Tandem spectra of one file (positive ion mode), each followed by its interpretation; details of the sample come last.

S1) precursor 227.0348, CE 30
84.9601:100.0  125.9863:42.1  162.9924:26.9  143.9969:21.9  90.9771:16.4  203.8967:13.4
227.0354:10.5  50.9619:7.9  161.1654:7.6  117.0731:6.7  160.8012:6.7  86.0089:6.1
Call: Likely inorganic or metal-containing ion. (p = 0.80) The spectrum may be mixed. Retention time: 26.4 min.

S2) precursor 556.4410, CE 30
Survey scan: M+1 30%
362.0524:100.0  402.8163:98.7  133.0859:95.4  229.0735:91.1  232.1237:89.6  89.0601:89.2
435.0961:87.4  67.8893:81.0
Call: Ion formula probably C28H62NO9+. Some main peaks are unassigned, so the spectrum may be mixed. Retention time: 26.5 min.

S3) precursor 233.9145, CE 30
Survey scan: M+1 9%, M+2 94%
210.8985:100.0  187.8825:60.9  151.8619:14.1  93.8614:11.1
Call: Likely inorganic or metal-containing ion. (p = 0.80). Retention time: 26.5 min.

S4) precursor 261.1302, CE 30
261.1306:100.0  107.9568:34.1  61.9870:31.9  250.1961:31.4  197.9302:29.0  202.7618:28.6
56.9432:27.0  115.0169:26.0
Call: The ion is C10H22NaO6+. Another ion of the same compound would help confirm this. The spectrum may be mixed. Retention time: 26.5 min.

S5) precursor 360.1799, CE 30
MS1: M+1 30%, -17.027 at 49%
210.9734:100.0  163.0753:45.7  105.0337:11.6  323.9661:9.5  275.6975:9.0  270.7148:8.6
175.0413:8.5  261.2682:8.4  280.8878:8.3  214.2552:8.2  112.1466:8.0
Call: Ion formula probably C20H26NO5+. A better scan would help confirm this. Some main peaks are unassigned, so the spectrum may be mixed. Retention time: 26.5 min.

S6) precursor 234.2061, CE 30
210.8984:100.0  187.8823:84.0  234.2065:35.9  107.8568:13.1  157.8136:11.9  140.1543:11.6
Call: Likely inorganic or metal-containing ion. A better scan would help confirm this. (p = 0.78) The spectrum may be mixed. Retention time: 26.4 min.

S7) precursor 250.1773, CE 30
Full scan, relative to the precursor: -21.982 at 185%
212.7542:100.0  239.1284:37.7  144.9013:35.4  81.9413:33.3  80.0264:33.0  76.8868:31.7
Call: Ion formula probably C13H25NNaO2+. Another ion of the same compound would help confirm this. Some main peaks are unassigned, so the spectrum may be mixed. Retention time: 26.4 min.

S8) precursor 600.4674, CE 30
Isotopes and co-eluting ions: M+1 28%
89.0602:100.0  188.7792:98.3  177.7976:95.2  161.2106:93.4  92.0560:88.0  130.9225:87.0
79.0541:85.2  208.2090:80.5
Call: Tentatively Polidocanol, CCCCCCCCCCCCOCCOCCOCCOCCOCCOCCOCCOCCOCCO or a related isomer (C30H62O10, [M+NH4]+). Some main peaks are unassigned, so the spectrum may be mixed. Retention time: 26.4 min.

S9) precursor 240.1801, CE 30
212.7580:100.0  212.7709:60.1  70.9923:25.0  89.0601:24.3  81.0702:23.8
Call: Low-mass fragments fit 81.0702 C6H9+. The spectrum may be mixed. Retention time: 26.5 min.

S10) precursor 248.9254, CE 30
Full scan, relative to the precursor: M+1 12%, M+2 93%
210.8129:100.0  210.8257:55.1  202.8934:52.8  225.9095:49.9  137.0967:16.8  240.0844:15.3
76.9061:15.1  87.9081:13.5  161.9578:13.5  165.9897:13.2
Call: Likely inorganic or metal-containing ion. (p = 0.65). Retention time: 26.4 min.

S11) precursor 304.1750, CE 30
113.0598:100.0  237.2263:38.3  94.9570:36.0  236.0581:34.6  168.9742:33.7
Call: [M+NH4]+ of C14H22O6; best candidate, uncertain: C=C(C)C(=O)OCCOCCOCCOC(=O)C(=C)C. The spectrum may be mixed. Retention time: 26.4 min.

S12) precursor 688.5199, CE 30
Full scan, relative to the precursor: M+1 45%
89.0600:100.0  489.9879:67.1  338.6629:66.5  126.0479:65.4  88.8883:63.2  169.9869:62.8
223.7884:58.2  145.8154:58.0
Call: Likely inorganic or metal-containing ion. (p = 0.65). Retention time: 26.5 min.

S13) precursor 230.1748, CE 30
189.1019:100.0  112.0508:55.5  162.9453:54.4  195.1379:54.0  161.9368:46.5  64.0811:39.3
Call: Ion formula probably C12H24NO3+. The spectrum may be mixed. Retention time: 26.4 min.

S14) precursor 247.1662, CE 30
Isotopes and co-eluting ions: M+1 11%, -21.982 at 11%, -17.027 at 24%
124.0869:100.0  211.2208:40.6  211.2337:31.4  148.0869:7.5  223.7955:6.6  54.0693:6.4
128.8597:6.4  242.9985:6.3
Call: Possibly a dimer of the ion at 124.0869. Low-mass fragments fit 148.0869 C8H10N3+, 124.0869 C6H10N3+. Retention time: 26.5 min.

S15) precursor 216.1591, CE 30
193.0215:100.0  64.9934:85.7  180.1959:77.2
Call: Ion formula probably C11H22NO3+. Some main peaks are unassigned, so the spectrum may be mixed. The spectrum may be mixed. Retention time: 26.4 min.

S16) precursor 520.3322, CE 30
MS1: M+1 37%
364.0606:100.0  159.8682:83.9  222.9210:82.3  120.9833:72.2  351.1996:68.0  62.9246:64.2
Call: Ion formula probably C22H50NO12+. A better scan would help confirm this. Some main peaks are unassigned, so the spectrum may be mixed. Retention time: 26.5 min.

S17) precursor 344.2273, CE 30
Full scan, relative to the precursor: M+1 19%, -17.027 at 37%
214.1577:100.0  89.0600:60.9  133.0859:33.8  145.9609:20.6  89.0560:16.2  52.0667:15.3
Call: Ion formula probably C14H34NO8+. A better scan would help confirm this. Retention time: 26.5 min.

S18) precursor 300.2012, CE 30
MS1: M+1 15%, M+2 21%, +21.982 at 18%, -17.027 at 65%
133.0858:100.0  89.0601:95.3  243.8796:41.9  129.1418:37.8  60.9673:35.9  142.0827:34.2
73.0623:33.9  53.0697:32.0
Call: [M+NH4]+ of C12H26O7; best candidate, uncertain: Hexaethylene glycol, OCCOCCOCCOCCOCCOCCO. Some main peaks are unassigned, so the spectrum may be mixed. Retention time: 26.5 min.

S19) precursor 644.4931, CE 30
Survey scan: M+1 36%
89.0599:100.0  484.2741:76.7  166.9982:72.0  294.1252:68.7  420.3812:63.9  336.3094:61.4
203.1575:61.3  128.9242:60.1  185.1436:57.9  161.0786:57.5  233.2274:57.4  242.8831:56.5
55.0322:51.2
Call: Ion formula probably C32H70NO11+. A better scan would help confirm this. Some main peaks are unassigned, so the spectrum may be mixed. Retention time: 26.4 min.

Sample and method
MS platform: Thermo Q Exactive HF-X Orbitrap
Method: reversed phase C30, polarity switching
Run type: pooled QC
Sample metadata: sample source: Plasma VLDL Fraction; material: Blood (plasma); chromatography: Reversed phase; Thermo Accucore C30 (150 x 2.1 mm, 2.6 µm); sec fraction: QC Pool
Project: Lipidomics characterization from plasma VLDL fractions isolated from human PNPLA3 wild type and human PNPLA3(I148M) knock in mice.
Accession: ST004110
